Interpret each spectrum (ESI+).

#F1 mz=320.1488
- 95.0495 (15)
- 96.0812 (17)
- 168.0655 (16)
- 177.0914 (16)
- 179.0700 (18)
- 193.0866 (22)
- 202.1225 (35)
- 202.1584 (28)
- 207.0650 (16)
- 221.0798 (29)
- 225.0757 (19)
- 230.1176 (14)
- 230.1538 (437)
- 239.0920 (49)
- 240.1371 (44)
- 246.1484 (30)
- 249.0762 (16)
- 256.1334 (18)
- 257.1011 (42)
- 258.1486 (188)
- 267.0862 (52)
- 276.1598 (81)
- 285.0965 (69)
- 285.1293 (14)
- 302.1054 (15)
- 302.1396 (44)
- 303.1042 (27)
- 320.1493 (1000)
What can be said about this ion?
Likely formula C17H21NO5 ([M+H]+, ion C17H22NO5+). RT = 168 s.
Annotated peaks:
- 179.0700: C10H11O3+
- 193.0866: C11H13O3+
- 202.1225: C13H16NO+
- 202.1584: C14H20N+
- 225.0757: C11H13O5+ (loss of C6H9N)
- 230.1538: C15H20NO+ (loss of C2H2O4)
- 239.0920: C12H15O5+ (loss of C5H7N)
- 246.1484: C15H20NO2+ (loss of C2H2O3)
- 256.1334: C16H18NO2+ (loss of CH2O2 + H2O)
- 258.1486: C16H20NO2+ (loss of CH2O3)
- 276.1598: C16H22NO3+ (loss of CO2)
- 302.1396: C17H20NO4+ (loss of H2O)
- 320.1493: C17H22NO5+ precursor

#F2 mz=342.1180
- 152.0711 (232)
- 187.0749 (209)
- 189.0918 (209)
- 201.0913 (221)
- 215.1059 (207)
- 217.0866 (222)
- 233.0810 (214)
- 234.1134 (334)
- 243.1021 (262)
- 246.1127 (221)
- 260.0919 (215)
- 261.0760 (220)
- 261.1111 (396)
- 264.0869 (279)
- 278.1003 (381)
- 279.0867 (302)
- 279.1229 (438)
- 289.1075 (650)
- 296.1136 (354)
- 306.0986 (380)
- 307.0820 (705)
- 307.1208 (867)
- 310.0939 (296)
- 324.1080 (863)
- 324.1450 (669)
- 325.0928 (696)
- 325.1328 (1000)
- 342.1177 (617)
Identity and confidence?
Likely formula C15H19NO8 ([M+H]+, ion C15H20NO8+). RT = 171 s.
Annotated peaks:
- 152.0711: C8H10NO2+
- 187.0749: C12H11O2+
- 189.0918: C12H13O2+
- 201.0913: C13H13O2+
- 217.0866: C13H13O3+
- 233.0810: C13H13O4+
- 234.1134: C13H16NO3+
- 246.1127: C14H16NO3+ (loss of CH4O5)
- 260.0919: C14H14NO4+ (loss of CH6O4)
- 261.0760: C14H13O5+ (loss of CH7NO3)
- 264.0869: C13H14NO5+ (loss of C2H6O3)
- 279.0867: C14H15O6+ (loss of CH5NO2)
- 296.1136: C14H18NO6+ (loss of CH2O2)
- 306.0986: C15H16NO6+ (loss of 2 H2O)
- 307.0820: C15H15O7+ (loss of H2O + NH3)
- 324.1080: C15H18NO7+ (loss of H2O)
- 325.0928: C15H17O8+ (loss of NH3)
- 342.1177: C15H20NO8+ precursor

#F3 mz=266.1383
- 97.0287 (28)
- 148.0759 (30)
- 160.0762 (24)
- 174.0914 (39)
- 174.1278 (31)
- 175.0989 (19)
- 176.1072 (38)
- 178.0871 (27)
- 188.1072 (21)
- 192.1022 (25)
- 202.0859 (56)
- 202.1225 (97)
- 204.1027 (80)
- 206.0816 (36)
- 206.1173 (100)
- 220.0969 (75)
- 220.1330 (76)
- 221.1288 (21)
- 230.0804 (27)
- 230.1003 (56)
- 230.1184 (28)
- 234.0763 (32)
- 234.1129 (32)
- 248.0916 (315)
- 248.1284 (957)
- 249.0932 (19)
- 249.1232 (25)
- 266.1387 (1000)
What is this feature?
Likely calcium adduct ion: CaC11H25NO2Na+. RT = 172 s

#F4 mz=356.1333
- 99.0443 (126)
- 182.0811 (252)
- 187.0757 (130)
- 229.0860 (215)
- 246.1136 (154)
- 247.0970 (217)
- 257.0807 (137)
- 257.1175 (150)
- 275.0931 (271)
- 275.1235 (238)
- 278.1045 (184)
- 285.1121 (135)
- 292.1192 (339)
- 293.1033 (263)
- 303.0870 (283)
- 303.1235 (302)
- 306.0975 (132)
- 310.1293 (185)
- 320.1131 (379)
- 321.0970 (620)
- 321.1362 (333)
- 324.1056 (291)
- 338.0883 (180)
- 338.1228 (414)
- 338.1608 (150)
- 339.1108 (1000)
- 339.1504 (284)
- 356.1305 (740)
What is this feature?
Precursor loses H2O to 338.1228, H2O + NH3 to 321.0970, 2 H2O to 320.1131, CH2O2 + H2O to 292.1192. Low-mass fragments fit 99.0443 C5H7O2+. No confident formula. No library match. RT = 176 s

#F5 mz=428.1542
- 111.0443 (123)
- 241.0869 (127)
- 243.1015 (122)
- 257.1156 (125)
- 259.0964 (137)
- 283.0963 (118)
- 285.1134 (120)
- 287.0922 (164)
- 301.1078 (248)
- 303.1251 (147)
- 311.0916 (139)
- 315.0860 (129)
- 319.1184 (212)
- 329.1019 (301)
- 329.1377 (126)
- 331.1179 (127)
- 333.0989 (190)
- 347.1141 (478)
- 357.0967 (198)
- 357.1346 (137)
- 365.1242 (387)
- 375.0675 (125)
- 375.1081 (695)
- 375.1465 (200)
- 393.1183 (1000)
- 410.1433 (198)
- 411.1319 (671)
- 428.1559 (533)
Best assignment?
Likely formula C19H22O10 ([M+NH4]+, ion C19H26NO10+). RT = 177 s.
Annotated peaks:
- 111.0443: C6H7O2+
- 243.1015: C15H15O3+
- 259.0964: C15H15O4+
- 283.0963: C17H15O4+
- 285.1134: C17H17O4+
- 287.0922: C16H15O5+
- 301.1078: C17H17O5+
- 311.0916: C18H15O5+
- 315.0860: C17H15O6+
- 319.1184: C17H19O6+
- 329.1019: C18H17O6+ (loss of CH9NO4)
- 331.1179: C18H19O6+ (loss of CH7NO4)
- 347.1141: C18H19O7+ (loss of CH7NO3)
- 357.0967: C19H17O7+ (loss of H9NO3)
- 365.1242: C18H21O8+ (loss of CH5NO2)
- 375.1081: C19H19O8+ (loss of 2 H2O + NH3)
- 393.1183: C19H21O9+ (loss of H2O + NH3)
- 410.1433: C19H24NO9+ (loss of H2O)
- 428.1559: C19H26NO10+ precursor

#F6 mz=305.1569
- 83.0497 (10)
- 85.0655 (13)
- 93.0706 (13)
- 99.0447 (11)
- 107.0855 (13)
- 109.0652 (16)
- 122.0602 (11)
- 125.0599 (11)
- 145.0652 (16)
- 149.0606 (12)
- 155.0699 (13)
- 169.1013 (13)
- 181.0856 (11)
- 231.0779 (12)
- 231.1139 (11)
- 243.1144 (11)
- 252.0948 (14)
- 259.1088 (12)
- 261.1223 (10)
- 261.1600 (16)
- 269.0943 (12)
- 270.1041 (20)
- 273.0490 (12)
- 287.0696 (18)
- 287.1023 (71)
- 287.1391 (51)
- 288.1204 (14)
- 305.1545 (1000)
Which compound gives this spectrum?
Low-mass fragments fit 169.1013 C13H13+, 125.0599 C7H9O2+, 122.0602 C7H8NO+, 109.0652 C7H9O+, 107.0855 C8H11+, 99.0447 C5H7O2+, 93.0706 C7H9+, 85.0655 C5H9O+, 83.0497 C5H7O+. No confident formula. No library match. RT = 180 s

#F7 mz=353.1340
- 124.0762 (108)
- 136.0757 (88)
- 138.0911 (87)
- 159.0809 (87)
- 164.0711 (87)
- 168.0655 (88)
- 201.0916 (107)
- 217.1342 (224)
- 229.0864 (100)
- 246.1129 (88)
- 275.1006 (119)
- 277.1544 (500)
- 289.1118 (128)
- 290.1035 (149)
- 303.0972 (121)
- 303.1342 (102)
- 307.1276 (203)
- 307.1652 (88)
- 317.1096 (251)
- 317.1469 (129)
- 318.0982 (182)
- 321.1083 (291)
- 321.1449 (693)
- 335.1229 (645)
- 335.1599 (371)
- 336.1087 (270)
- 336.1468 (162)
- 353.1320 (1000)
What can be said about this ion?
Ion formula probably C16H21N2O7+. RT = 184 s.
Annotated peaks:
- 124.0762: C7H10NO+
- 136.0757: C8H10NO+
- 138.0911: C8H12NO+
- 159.0809: C11H11O+
- 164.0711: C9H10NO2+
- 168.0655: C8H10NO3+
- 201.0916: C13H13O2+
- 217.1342: C13H17N2O+
- 229.0864: C14H13O3+
- 246.1129: C14H16NO3+
- 275.1006: C11H17NO7+•
- 290.1035: C15H16NO5+ (loss of CH5NO2)
- 303.0972: C15H15N2O5+ (loss of CH6O2)
- 318.0982: C16H16NO6+ (loss of H2O + NH3)
- 321.1083: C15H17N2O6+ (loss of CH4O)
- 335.1229: C16H19N2O6+ (loss of H2O)
- 336.1087: C16H18NO7+ (loss of NH3)
- 353.1320: C16H21N2O7+ precursor

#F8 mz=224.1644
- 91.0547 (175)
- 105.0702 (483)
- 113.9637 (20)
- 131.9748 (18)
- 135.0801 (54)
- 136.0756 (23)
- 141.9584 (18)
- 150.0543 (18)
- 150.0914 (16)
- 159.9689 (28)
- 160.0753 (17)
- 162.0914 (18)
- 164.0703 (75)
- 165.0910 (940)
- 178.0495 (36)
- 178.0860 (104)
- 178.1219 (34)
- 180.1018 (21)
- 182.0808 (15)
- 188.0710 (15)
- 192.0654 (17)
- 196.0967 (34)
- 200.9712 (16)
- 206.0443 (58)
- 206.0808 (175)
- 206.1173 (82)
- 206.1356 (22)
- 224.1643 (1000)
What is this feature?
Ion formula probably C13H22NO2+. A better scan would help confirm this. RT = 185 s.
Annotated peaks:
- 91.0547: C7H7+
- 105.0702: C8H9+
- 135.0801: C9H11O+ (loss of C4H11NO)
- 165.0910: C10H13O2+ (loss of C3H9N)
- 224.1643: C13H22NO2+ precursor

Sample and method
Source given for the study: environmental samples
Acquired on: Q Exactive
Method: acidic mobile phase
Setting: surface seawater, pier
Material: seawater dissolved organic matter
Title: 2D-DOM I
